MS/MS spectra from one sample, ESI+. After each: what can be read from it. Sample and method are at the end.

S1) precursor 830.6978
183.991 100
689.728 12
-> Ion formula probably C48H97NO7P+. This scan alone may not settle the call. Retention 68.6 min.

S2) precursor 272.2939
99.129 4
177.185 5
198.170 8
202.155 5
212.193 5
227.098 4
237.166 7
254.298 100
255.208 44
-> Ion formula probably C17H38NO+. This scan alone may not settle the call. Some main peaks are unassigned, so the spectrum may be mixed. Retention 68.7 min.

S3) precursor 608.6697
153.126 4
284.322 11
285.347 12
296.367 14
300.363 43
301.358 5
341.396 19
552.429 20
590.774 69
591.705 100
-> Ion formula probably C41H86NO+. This scan alone may not settle the call. Retention 68.7 min.

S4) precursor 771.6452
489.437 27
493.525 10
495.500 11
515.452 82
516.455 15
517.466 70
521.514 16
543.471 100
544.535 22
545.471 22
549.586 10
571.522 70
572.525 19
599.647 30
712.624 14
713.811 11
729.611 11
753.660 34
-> The ion is C47H88NaO6+. This scan alone may not settle the call. Retention 68.7 min.

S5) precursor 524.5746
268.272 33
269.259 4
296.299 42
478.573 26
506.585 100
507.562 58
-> Likely inorganic or metal-containing ion. Estimated probability 0.80. Retention 68.7 min.

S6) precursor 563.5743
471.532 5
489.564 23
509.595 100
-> Likely inorganic or metal-containing ion. This scan alone may not settle the call. Estimated probability 0.78. Retention 68.8 min.

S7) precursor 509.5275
95.085 52 C7H11+
97.101 53 C7H13+
103.075 68 C5H11O2+
109.101 42 C8H13+
111.117 31 C8H15+
117.091 29 C6H13O2+
121.101 42 C9H13+
125.096 35 C8H13O+
135.117 56 C10H15+
139.112 46 C9H15O+
149.132 55 C11H17+
153.127 42 C10H17O+
163.148 43 C12H19+
167.143 29 C11H19O+
215.200 28 C13H27O2+
229.216 29 C14H29O2+
450.978 48
509.529 100 precursor
-> [M+H]+ of C34H68O2; a weak lead is Methyl Tritriacontanoate, CCCCCCCCCCCCCCCCCCCCCCCCCCCCCCCCC(=O)OC or something close to it. Likely class: Fatty Acyls. Estimated probability 0.51. Retention 68.8 min.
Possible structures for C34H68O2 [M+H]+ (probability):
Methyl Tritriacontanoate, CCCCCCCCCCCCCCCCCCCCCCCCCCCCCCCCC(=O)OC 0.14
decyl tetracosanoate, CCCCCCCCCCCCCCCCCCCCCCCC(=O)OCCCCCCCCCC 0.08
octyl hexacosanoate, CCCCCCCCCCCCCCCCCCCCCCCCCC(=O)OCCCCCCCC 0.06
something else 0.72

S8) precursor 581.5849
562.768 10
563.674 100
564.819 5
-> Likely inorganic or metal-containing ion. Estimated probability 0.65. Retention 68.8 min.

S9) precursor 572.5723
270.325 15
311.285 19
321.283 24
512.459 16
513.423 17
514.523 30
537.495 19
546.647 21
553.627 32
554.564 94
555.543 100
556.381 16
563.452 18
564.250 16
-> The ion is C37H75NNaO+. This ion alone may not settle the call. Retention 68.8 min.

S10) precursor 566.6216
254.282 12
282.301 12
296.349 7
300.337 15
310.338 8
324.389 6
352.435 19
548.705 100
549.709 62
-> Ion formula probably C38H80NO+. This scan alone may not settle the call. Retention 68.9 min.

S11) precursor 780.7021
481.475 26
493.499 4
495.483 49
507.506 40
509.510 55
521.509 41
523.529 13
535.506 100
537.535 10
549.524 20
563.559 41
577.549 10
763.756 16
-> Ion formula probably C48H94NO6+. This scan alone may not settle the call. Retention 69.0 min.

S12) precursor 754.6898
392.363 9
453.427 15
467.532 12
481.483 72
495.488 70
509.530 100 C34H69O2+
523.531 27
537.572 52
551.524 15
565.644 9
571.577 5
579.617 11
613.751 8
695.580 34
736.852 12
737.769 4
-> The ion is C46H92NO6+. This scan alone may not settle the call. Estimated probability 0.98. Retention 69.1 min.

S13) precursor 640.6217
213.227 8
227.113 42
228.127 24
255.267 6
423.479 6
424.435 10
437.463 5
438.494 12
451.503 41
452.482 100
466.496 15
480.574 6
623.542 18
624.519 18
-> Ion formula probably C40H82NO4+. Retention 69.2 min.

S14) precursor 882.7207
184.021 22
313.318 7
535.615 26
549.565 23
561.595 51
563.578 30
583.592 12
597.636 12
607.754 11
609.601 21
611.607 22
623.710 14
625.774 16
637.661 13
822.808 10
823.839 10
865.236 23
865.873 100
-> Ion formula probably C52H99NO7P+. The selected precursor is its M+2 isotope peak. Retention 69.3 min.

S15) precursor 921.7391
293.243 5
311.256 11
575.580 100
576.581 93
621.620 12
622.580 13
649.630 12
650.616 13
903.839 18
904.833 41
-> Ion formula probably C54H102N2O7P+. This ion alone may not settle the call. Retention 69.3 min.

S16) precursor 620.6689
284.295 8 C18H38NO+
312.326 4 C20H42NO+
340.358 11 C22H46NO+
620.670 100 precursor
-> Ion formula probably C42H86NO+. Estimated probability 0.67. Retention 69.4 min.
Possible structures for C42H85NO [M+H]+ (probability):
N-icosyldocosanamide, CCCCCCCCCCCCCCCCCCCCCC(=O)NCCCCCCCCCCCCCCCCCCCC 0.30
N-docosylicosanamide, CCCCCCCCCCCCCCCCCCCCCCNC(=O)CCCCCCCCCCCCCCCCCCC 0.12
N-tetracosyloctadecanamide, CCCCCCCCCCCCCCCCCCCCCCCCNC(=O)CCCCCCCCCCCCCCCCC 0.06
something else 0.52

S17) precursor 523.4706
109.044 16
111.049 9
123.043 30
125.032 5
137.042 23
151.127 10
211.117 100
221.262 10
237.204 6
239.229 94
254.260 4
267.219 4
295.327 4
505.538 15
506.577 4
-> The ion is C33H63O4+. This scan alone may not settle the call. Retention 69.5 min.

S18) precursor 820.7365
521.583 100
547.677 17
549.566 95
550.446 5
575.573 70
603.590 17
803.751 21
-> The ion is C51H98NO6+. This scan alone may not settle the call. Retention 69.5 min.

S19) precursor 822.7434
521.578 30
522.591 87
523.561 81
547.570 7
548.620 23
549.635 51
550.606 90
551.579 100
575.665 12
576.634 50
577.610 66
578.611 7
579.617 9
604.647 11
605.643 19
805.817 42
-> Ion formula probably C51H98NO6+. The selected precursor is its M+2 isotope peak. Retention 69.6 min.

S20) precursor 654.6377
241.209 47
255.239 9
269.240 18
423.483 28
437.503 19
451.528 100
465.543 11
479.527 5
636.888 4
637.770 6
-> The ion is C41H84NO4+. This scan alone may not settle the call. Retention 69.7 min.

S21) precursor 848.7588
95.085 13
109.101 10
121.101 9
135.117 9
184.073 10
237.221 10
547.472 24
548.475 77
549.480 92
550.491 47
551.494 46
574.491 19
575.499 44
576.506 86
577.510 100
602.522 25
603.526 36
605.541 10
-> The ion is C53H100NO6+. The selected precursor is its M+2 isotope peak. Retention 69.7 min.

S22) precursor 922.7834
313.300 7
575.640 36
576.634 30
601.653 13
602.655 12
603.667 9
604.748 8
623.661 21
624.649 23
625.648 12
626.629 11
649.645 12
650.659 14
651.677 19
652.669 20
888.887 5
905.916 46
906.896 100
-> Ion formula probably C59H104NO6+. Retention 69.8 min.

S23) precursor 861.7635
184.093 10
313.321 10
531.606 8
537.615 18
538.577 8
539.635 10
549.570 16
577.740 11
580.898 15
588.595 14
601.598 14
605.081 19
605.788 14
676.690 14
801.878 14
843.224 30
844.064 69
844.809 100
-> Ion formula probably C53H101N2O6+. This ion alone may not settle the call. Retention 69.8 min.

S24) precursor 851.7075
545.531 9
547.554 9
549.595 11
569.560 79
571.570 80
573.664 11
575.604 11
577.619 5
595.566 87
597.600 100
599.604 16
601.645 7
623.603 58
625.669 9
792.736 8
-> Ion formula probably C53H96NaO6+. This scan alone may not settle the call. Retention 69.9 min.

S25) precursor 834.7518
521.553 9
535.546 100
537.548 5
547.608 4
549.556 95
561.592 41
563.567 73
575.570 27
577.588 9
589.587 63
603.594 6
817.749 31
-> Ion formula probably C52H100NO6+. Retention 70.0 min.

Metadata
Source: Homo sapiens
MS platform: LTQ Orbitrap Velos
Sample metadata: time: 7 hours; material: Calu-3 2B4 cells; method: lipidomics, positive mode; treatment: MERS-CoV delta16 mutant infection
Title: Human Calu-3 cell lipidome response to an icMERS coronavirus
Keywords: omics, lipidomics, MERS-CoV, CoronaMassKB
